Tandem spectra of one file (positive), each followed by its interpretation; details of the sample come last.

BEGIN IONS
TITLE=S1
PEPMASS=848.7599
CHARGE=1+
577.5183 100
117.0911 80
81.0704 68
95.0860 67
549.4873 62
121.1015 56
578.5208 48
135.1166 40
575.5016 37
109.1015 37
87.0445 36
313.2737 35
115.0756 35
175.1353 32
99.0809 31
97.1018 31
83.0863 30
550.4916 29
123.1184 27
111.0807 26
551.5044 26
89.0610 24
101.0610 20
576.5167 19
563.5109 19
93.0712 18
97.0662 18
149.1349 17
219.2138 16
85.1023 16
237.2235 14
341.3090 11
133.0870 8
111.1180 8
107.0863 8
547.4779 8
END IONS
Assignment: Ion formula C53H100NO6+; adduct and structure open. Class: Glycerolipids. What was isolated is the M+2 isotope of that ion. Retention time: 6.3 min.

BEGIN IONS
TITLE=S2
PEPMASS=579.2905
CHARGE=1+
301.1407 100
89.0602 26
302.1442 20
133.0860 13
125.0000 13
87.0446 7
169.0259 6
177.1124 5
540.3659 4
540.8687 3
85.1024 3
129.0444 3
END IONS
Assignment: Ion formula probably C32H44NaO8+. This scan alone may not settle the call. Retention time: 5.4 min.

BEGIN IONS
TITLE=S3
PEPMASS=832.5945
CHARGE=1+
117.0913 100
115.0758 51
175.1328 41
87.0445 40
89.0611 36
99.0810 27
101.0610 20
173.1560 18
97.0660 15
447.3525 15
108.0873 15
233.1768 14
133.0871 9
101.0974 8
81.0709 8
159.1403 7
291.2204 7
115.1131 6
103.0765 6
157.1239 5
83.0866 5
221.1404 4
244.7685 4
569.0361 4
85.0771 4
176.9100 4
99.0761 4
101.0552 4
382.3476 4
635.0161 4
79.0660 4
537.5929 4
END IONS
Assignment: Small ions: 117.0913 C6H13O2+, 115.0758 C6H11O2+, 99.0810 C6H11O+, 87.0445 C4H7O2+. Formula: undetermined. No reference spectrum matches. Retention time: 6.5 min.

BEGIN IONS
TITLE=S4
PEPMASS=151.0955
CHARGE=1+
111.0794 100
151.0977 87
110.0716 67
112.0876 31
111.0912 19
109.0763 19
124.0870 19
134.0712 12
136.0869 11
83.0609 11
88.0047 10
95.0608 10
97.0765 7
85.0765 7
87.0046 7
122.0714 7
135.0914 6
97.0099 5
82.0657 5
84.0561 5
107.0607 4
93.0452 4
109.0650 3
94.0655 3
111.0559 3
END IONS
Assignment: Small ions: 112.0876 C5H10N3+, 97.0765 C5H9N2+, 85.0765 C4H9N2+, 83.0609 C4H7N2+. Formula: undetermined. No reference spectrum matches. Retention time: 6.1 min.

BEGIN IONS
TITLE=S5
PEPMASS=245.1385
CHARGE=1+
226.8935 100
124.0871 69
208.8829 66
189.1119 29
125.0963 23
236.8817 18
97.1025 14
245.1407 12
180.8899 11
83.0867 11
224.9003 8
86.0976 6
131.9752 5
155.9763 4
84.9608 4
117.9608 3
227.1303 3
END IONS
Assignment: Ion formula probably C12H21O5+. Another ion of the same compound would help confirm this. Some main peaks are unassigned, so the spectrum may be mixed. Retention time: 0.5 min.

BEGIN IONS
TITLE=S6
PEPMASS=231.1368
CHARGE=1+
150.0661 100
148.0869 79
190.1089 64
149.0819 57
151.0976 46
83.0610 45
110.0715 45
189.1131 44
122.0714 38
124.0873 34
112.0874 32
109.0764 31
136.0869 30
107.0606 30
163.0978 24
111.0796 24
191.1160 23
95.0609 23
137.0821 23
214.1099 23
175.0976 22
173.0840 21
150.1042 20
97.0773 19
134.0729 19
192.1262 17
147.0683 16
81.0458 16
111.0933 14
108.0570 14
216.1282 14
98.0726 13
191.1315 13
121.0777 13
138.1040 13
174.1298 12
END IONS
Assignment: Mass differences fit NH3 to 214.1099. Small ions: 148.0869 C8H10N3+, 136.0869 C7H10N3+, 124.0873 C6H10N3+, 122.0714 C6H8N3+, 112.0874 C5H10N3+, 110.0715 C5H8N3+, 109.0764 C6H9N2+, 95.0609 C5H7N2+, 83.0610 C4H7N2+. Often a marker: 110.0715 (histidine immonium); isomers are possible. Formula: undetermined. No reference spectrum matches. Retention time: 5.9 min.

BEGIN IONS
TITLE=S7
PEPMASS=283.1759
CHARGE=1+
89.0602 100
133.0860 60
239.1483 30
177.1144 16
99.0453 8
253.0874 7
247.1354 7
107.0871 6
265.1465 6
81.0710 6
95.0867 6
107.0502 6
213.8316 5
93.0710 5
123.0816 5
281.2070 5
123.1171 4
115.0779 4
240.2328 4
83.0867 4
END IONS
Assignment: Likely Hexaethylene glycol, OCCOCCOCCOCCOCCOCCO (C12H26O7, [M+H]+). Retention time: 3.3 min.
Candidates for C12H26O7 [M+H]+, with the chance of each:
Hexaethylene glycol, OCCOCCOCCOCCOCCOCCO 89%
something else 11%
Fragment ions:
81.0710: C6H9+
83.0867: C6H11+
89.0602: C4H9O2+ (piece *CCOCCO)
93.0710: C7H9+
95.0867: C7H11+
99.0453: C5H7O2+
107.0502: C7H7O+
123.0816: C8H11O+
123.1171: C9H15+
133.0860: C6H13O3+ (piece *CCOCCOCCO)

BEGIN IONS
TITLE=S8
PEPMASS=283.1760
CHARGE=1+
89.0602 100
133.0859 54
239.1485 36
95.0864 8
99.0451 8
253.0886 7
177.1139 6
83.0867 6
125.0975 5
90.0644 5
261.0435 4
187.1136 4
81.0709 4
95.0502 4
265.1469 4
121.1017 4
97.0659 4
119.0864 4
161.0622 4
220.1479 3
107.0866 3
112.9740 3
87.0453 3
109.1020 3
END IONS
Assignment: Likely Hexaethylene glycol, OCCOCCOCCOCCOCCOCCO (C12H26O7, [M+H]+). Class: Organooxygen compounds. Retention time: 0.7 min.
Candidates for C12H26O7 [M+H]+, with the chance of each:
Hexaethylene glycol, OCCOCCOCCOCCOCCOCCO 89%
something else 11%
Fragment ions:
83.0867: C6H11+
89.0602: C4H9O2+ (piece *CCOCCO)
95.0864: C7H11+
99.0451: C5H7O2+
133.0859: C6H13O3+ (piece *CCOCCOCCO)

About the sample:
Listed for the study as a whole: Homo sapiens, environmental samples
Acquired on: Orbitrap (Q-Exactive)
Preparation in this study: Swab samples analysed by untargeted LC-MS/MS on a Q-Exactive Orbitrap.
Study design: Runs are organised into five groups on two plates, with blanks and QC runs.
Material: swab
Repository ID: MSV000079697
